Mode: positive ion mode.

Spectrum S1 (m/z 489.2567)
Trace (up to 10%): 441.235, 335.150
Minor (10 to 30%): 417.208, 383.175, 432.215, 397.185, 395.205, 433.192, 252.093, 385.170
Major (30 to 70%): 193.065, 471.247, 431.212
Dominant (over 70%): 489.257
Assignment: Losses from the precursor: H2O to 471.247, C4H8 to 433.192. Ranked ion formulas (unconfirmed): C24H38N2NaO7+ 0.16; C30H37N2O2S+ 0.12. Eluted at 325 s.

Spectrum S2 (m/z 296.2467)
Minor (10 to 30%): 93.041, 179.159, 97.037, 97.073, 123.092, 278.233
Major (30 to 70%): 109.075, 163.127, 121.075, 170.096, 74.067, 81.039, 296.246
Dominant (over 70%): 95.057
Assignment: Losses from the precursor: H2O to 278.233. By mass alone: 123.092 C7H11N2+. Eluted at 295 s.

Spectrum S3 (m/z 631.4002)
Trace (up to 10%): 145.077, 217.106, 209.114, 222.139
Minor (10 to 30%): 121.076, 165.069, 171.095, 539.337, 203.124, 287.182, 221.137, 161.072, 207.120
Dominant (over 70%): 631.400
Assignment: Ranked ion formulas (unconfirmed): C32H59N2O8S+ 0.18. Eluted at 226 s.

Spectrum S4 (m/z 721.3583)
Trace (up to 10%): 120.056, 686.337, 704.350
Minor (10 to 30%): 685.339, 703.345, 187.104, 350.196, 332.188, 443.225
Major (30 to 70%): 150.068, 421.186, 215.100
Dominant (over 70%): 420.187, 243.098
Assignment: Losses from the precursor: H2O to 703.345, 2 H2O to 685.339. Ranked ion formulas (unconfirmed): C40H48F3N4O5+ 0.82; C36H53N2O13+ 0.10. The first would be C40H47F3N4O5 as [M+H]+. Under C40H48F3N4O5+: fragments: 703.345 C40H46F3N4O4+, 686.337 C40H46F2N3O5+, 685.339 C40H44F3N4O3+, 150.068 C4H9FN3O2+. Eluted at 33 s.

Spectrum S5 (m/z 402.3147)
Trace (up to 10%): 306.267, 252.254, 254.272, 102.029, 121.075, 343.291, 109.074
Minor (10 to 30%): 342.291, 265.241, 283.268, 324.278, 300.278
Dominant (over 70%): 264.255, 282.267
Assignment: Losses from the precursor: C2H4O2 to 342.291. Ranked ion formulas (unconfirmed): C24H40N3O2+ 0.14. Eluted at 343 s.

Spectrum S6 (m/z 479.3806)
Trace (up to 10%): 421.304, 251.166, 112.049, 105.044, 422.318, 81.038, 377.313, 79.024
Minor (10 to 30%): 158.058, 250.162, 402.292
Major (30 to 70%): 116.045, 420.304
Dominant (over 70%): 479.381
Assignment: Losses from the precursor: C3H9N to 420.304. By mass alone: 112.049 C4H6N3O+. Eluted at 271 s.

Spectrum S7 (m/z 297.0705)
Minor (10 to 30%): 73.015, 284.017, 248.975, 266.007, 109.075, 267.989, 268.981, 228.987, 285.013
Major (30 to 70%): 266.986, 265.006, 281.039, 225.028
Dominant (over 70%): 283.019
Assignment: Likely metal adduct ion. Eluted at 334 s.

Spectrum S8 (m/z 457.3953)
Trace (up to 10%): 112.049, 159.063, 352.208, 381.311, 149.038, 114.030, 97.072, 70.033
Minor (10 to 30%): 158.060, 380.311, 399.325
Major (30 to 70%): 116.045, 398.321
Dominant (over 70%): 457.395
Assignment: Losses from the precursor: C3H9N to 398.321. By mass alone: 112.049 C4H6N3O+. Eluted at 301 s.

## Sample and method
Organism or sample type: Cyanobacteria
MS platform: maXis
Method: C18 reversed phase, ESI, maXis Q-TOF
Project: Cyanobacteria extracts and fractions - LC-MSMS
